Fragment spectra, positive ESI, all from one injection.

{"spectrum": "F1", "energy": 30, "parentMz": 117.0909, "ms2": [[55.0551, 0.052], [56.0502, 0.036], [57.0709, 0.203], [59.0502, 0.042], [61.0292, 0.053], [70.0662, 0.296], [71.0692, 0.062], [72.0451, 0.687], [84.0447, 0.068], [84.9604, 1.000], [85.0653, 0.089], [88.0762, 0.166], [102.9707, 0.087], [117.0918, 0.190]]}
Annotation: Low-mass fragments fit 88.0762 C4H10NO+, 85.0653 C5H9O+, 72.0451 C3H6NO+, 61.0292 C2H5O2+. The spectrum may be mixed. Retention time: 11.6 min.

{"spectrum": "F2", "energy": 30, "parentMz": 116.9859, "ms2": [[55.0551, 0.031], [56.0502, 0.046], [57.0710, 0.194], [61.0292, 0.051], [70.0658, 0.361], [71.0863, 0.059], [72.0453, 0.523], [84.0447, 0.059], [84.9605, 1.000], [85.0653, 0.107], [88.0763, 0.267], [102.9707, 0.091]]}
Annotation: Mass differences fit CH4O to 84.9605. Retention time: 11.7 min.

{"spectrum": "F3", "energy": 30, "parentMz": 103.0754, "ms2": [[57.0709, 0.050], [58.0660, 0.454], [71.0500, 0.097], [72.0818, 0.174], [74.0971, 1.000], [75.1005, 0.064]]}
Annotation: Ion formula probably C5H11O2+. Retention time: 11.6 min.

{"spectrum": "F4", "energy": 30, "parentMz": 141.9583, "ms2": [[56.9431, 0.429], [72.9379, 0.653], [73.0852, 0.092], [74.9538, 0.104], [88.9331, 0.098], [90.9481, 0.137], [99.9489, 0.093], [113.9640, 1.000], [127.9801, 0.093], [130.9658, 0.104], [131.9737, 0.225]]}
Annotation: Likely inorganic or metal-containing ion. Estimated probability 0.80. Retention time: 11.7 min.

{"spectrum": "F5", "energy": 30, "parentMz": 390.2475, "precursorCharge": "1+", "ms2": [[51.9309, 0.054], [57.0709, 0.218, "C4H9+"], [58.0659, 0.076, "C3H8N+"], [71.0863, 0.160, "C5H11+"], [72.8812, 0.054], [88.0762, 0.131, "C4H10NO+"], [97.0654, 0.067, "C6H9O+"], [113.0591, 0.076], [115.0764, 0.059, "C6H11O2+"], [123.0816, 0.085, "C8H11O+"], [140.1441, 0.071, "C9H18N+"], [149.0230, 1.000, "C8H5O3+"], [167.0331, 0.090], [217.8362, 0.067], [282.1049, 0.058], [288.1690, 0.097]]}
Annotation: Ion formula probably C19H36NO7+. This ion alone may not settle the call. Estimated probability 0.61. Retention time: 11.6 min.

{"spectrum": "F6", "energy": 30, "parentMz": 219.0467, "precursorCharge": "1+", "ms2": [[53.0394, 0.273, "C4H5+"], [55.0551, 0.041, "C4H7+"], [73.0657, 0.080], [77.0390, 0.048, "C6H5+ phenyl"], [83.0862, 0.086], [95.0502, 0.136, "C6H7O+"], [105.0449, 0.163], [107.0859, 0.042], [109.1014, 0.057], [125.0966, 0.041], [137.1066, 0.196], [141.0007, 1.000, "C6H5O2S+"], [142.0035, 0.037], [159.1176, 0.055], [161.1316, 0.036], [173.1330, 0.052], [177.0909, 0.069], [219.0479, 0.698, "C12H11O2S+ precursor"]]}
Annotation: Likely Diphenylsulfone, O=S(=O)(c1ccccc1)c1ccccc1 (C12H10O2S, [M+H]+). Class: Benzene and substituted derivatives. Estimated probability 0.90. Retention time: 11.7 min.
Structure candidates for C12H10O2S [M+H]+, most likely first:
  Diphenylsulfone, O=S(=O)(c1ccccc1)c1ccccc1 (0.90)
  other (0.10)

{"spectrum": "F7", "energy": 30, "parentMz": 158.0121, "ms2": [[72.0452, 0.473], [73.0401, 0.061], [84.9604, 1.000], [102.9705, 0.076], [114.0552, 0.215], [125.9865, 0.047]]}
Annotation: No annotation. Retention time: 11.7 min.

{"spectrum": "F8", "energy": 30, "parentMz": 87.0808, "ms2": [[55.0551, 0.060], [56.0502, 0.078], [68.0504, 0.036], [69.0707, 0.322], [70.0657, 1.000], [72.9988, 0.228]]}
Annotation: Mass differences fit H2O to 69.0707. Low-mass fragments fit 69.0707 C5H9+, 56.0502 C3H6N+. Retention time: 11.7 min.

{"spectrum": "F9", "energy": 30, "parentMz": 102.1279, "precursorCharge": "1+", "ms2": [[57.0709, 0.007, "C4H9+"], [58.0660, 0.055, "C3H8N+"], [71.0499, 0.006], [72.0818, 0.023, "C4H10N+"], [74.0971, 0.151, "C4H12N+"], [87.0682, 0.009], [102.1286, 1.000, "C6H16N+ precursor"]]}
Annotation: Likely Triethylamine, CCN(CC)CC (C6H15N, [M+H]+). Class: Organonitrogen compounds. Estimated probability 0.77. Retention time: 11.7 min.
Structure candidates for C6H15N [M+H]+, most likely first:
  Triethylamine, CCN(CC)CC (0.77)
  other (0.23)

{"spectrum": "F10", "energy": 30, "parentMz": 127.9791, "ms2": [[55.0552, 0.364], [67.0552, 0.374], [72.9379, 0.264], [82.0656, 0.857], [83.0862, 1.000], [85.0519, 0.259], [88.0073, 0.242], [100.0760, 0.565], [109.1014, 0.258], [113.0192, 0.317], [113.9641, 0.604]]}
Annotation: Reads as iron adduct ion (FeC3H6NO+). This scan alone may not settle the call. Estimated probability 0.92. Retention time: 11.7 min.

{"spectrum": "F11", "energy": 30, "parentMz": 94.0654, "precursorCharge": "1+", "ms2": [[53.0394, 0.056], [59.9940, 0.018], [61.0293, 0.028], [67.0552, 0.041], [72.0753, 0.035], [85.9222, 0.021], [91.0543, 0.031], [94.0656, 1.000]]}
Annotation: Ion formula probably C6H8N+. Retention time: 11.6 min.

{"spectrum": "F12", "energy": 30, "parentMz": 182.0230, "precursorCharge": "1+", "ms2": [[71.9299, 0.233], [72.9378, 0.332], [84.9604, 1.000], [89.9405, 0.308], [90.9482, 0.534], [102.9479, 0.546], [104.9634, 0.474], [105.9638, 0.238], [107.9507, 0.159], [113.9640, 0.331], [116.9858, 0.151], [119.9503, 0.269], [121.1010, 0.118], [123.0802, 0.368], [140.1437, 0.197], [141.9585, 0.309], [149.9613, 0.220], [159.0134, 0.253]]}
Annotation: Likely inorganic or metal-containing ion. Estimated probability 0.80. Retention time: 11.6 min.

{"spectrum": "F13", "energy": 30, "parentMz": 231.1582, "precursorCharge": "1+", "ms2": [[57.0345, 0.064, "C3H5O+"], [67.0552, 0.046, "C5H7+"], [69.0707, 0.145, "C5H9+"], [81.0707, 0.079, "C6H9+"], [83.0496, 0.071, "C5H7O+"], [93.0707, 0.082, "C7H9+"], [95.0861, 0.112, "C7H11+"], [97.0654, 0.095, "C6H9O+"], [111.1165, 0.042, "C8H15+"], [121.1010, 0.191, "C9H13+"], [139.1112, 1.000, "C9H15O+"], [140.1142, 0.060], [141.0008, 0.070], [157.1224, 0.573, "C9H17O2+"], [158.0273, 0.122], [174.1290, 0.087], [212.1647, 0.040], [213.1470, 0.036]]}
Annotation: Ion C12H23O4+, likely [M+H]+ of C12H22O4; structure open. Estimated probability 0.75. Retention time: 11.6 min.

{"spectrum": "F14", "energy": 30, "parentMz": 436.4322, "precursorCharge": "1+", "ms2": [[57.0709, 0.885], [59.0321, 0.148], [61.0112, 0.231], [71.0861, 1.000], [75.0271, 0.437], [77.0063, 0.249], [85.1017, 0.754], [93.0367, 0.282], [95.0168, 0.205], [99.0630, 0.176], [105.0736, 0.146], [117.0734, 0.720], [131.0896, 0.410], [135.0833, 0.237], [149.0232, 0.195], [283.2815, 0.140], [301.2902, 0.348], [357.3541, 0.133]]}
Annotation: Low-mass fragments fit 85.1017 C6H13+, 71.0861 C5H11+. Retention time: 11.7 min.

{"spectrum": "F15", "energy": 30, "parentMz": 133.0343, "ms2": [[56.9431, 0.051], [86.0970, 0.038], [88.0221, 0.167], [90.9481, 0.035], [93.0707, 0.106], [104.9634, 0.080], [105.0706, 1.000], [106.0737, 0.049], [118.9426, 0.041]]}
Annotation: Unassigned. Retention time: 11.7 min.

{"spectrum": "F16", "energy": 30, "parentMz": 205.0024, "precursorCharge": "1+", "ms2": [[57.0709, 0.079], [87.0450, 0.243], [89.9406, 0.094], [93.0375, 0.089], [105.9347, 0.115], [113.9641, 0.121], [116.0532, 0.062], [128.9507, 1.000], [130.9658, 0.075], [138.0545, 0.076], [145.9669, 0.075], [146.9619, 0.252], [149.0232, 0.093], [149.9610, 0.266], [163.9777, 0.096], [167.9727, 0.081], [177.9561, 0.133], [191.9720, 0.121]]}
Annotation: Likely inorganic or metal-containing ion. Estimated probability 0.80. Retention time: 11.6 min.

{"spectrum": "F17", "energy": 30, "parentMz": 175.0895, "precursorCharge": "1+", "ms2": [[88.0221, 1.000, "C3H6NS+"], [114.9573, 0.056], [115.9641, 0.031], [117.9801, 0.046], [130.0326, 0.891, "C5H8NOS+"], [175.0895, 0.119, "C7H15N2OS+ precursor"]]}
Annotation: Ion C7H15N2OS+, likely [M+H]+ of C7H14N2OS; structure open. Estimated probability 0.89. Retention time: 11.7 min.
Structure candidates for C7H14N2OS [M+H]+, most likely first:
  N,N-dimethylmorpholine-4-carbothioamide, CN(C)C(=S)N1CCOCC1 (0.37)
  other (0.63)

{"spectrum": "F18", "energy": 30, "parentMz": 155.1061, "precursorCharge": "1+", "ms2": [[55.0551, 0.043, "C4H7+"], [67.0552, 0.393, "C5H7+"], [69.0707, 0.069, "C5H9+"], [71.0499, 0.080, "C4H7O+"], [73.0769, 0.043], [81.0707, 0.144, "C6H9+"], [85.0653, 0.062, "C5H9O+"], [90.9036, 0.252], [93.0707, 0.045, "C7H9+"], [95.0862, 0.296, "C7H11+"], [97.0654, 0.054, "C6H9O+"], [99.0443, 0.050, "C5H7O2+"], [109.1014, 1.000, "C8H13+"], [110.1048, 0.040], [113.0192, 0.327], [122.9301, 0.270], [137.0963, 0.250, "C9H13O+"], [141.0134, 0.233]]}
Annotation: Ion C9H15O2+, likely [M+H]+ of C9H14O2; structure open. Estimated probability 0.86. Retention time: 11.6 min.

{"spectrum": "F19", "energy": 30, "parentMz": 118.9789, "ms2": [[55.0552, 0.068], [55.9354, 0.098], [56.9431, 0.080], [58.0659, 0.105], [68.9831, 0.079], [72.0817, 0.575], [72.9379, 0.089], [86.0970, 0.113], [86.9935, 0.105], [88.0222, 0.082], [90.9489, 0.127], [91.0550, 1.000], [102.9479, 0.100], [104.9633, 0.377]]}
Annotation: Likely inorganic or metal-containing ion. This scan alone may not settle the call. Estimated probability 0.78. Retention time: 11.7 min.

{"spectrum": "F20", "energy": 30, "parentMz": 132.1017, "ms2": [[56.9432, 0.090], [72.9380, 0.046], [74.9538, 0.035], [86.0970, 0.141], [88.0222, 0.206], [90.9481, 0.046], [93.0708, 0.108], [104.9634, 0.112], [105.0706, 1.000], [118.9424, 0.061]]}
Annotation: Ion formula C6H14NO2+; adduct and structure open. Some main peaks are unassigned, so the spectrum may be mixed. Retention time: 11.7 min.

{"spectrum": "F21", "energy": 30, "parentMz": 248.1848, "precursorCharge": "1+", "ms2": [[57.0709, 0.277, "C4H9+"], [58.0659, 1.000, "C3H8N+"], [81.0707, 0.267, "C6H9+"], [95.0863, 0.244, "C7H11+"], [109.1014, 0.280, "C8H13+"], [139.0755, 0.239], [140.1441, 0.478, "C9H18N+"], [161.0967, 0.637]]}
Annotation: Ion formula probably C12H26NO4+. Estimated probability 0.54. Retention time: 11.7 min.

{"spectrum": "F22", "energy": 30, "parentMz": 116.0706, "ms2": [[56.0502, 0.106, "C3H6N+"], [57.0709, 0.186, "C4H9+"], [61.0292, 0.039], [70.0662, 1.000, "C4H8N+"], [71.0863, 0.083], [72.0451, 0.449, "C3H6NO+"], [84.0454, 0.249, "C4H6NO+"], [84.9604, 1.000], [85.0653, 0.058], [88.0761, 0.659, "C4H10NO+"], [99.0443, 0.053, "C5H7O2+"], [102.9707, 0.098], [116.0709, 0.565, "C5H10NO2+ precursor"]]}
Annotation: Ion C5H10NO2+, likely [M+H]+ of C5H9NO2; structure open. This scan alone may not settle the call. Estimated probability 0.84. Retention time: 11.7 min.

{"spectrum": "F23", "energy": 30, "parentMz": 183.1487, "precursorCharge": "1+", "ms2": [[70.0657, 0.037, "C4H8N+"], [72.9379, 0.119], [73.0402, 0.161, "C2H5N2O+"], [81.0707, 0.112, "C6H9+"], [90.9481, 0.041], [95.0863, 0.075, "C7H11+"], [105.0339, 0.144], [107.9604, 0.035], [113.0715, 0.077, "C5H9N2O+"], [113.9641, 0.224], [123.1166, 0.507, "C9H15+"], [131.9736, 0.051], [137.0964, 0.039, "C9H13O+"], [140.1440, 0.177, "C9H18N+"], [141.9586, 0.186], [159.9697, 0.080], [165.0907, 0.038], [183.1496, 1.000, "C10H19N2O+ precursor"]]}
Annotation: Ion formula probably C10H19N2O+. Estimated probability 0.66. Retention time: 11.6 min.

{"spectrum": "F24", "energy": 30, "parentMz": 318.2266, "precursorCharge": "1+", "ms2": [[58.0659, 1.000, "C3H8N+"], [61.0455, 0.331], [69.8874, 0.359], [71.0488, 0.343, "C4H7O+"], [83.1099, 0.356], [88.0762, 0.602, "C4H10NO+"], [97.0654, 0.587, "C6H9O+"], [99.0443, 0.410, "C5H7O2+"], [101.0603, 0.559, "C5H9O2+"], [115.0764, 0.367, "C6H11O2+"], [121.1023, 0.379, "C9H13+"], [123.0804, 0.400, "C8H11O+"], [131.0867, 0.383, "C10H11+"], [140.1441, 0.493, "C9H18N+"], [150.1424, 0.307], [174.9140, 0.374], [263.0693, 0.431]]}
Annotation: Ion formula probably C16H32NO5+. This scan alone may not settle the call. Estimated probability 0.76. Retention time: 11.7 min.

{"spectrum": "F25", "energy": 30, "parentMz": 217.1428, "precursorCharge": "1+", "ms2": [[55.0551, 0.074, "C4H7+"], [81.0707, 0.061, "C6H9+"], [83.0863, 0.167, "C6H11+"], [97.1017, 0.520, "C7H13+"], [107.0859, 0.228, "C8H11+"], [111.0444, 0.125, "C6H7O2+"], [125.0966, 1.000, "C8H13O+"], [130.0325, 0.247], [135.0808, 0.218, "C9H11O+"], [153.0902, 0.178], [155.0693, 0.118], [157.1225, 0.089, "C9H17O2+"], [171.1490, 0.214], [173.0811, 0.130, "C8H13O4+"], [185.1165, 0.064], [198.1848, 0.051], [202.9638, 0.086], [203.1285, 0.412, "C10H19O4+"]]}
Annotation: [M+H]+ of C11H20O4; a weak lead is 10-Methoxy-10-oxodecanoic acid, COC(=O)CCCCCCCCC(=O)O or something close to it. Estimated probability 0.69. Retention time: 11.7 min.
Structure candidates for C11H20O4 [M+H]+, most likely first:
  Dimethyl azelate, COC(=O)CCCCCCCC(=O)OC (0.26)
  azelaic acid monoethyl ester, CCOC(=O)CCCCCCCC(=O)O (0.04)
  10-Methoxy-10-oxodecanoic acid, COC(=O)CCCCCCCCC(=O)O (0.03)
  other (0.67)

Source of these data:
Species: Homo sapiens
MS platform: Agilent 6545 QTOF
Material: breast cancer cells
Extract: 80% methanol
Genotype: KDM2B knockdown (shKDM2B)
Strain: MDA-MB-231
Run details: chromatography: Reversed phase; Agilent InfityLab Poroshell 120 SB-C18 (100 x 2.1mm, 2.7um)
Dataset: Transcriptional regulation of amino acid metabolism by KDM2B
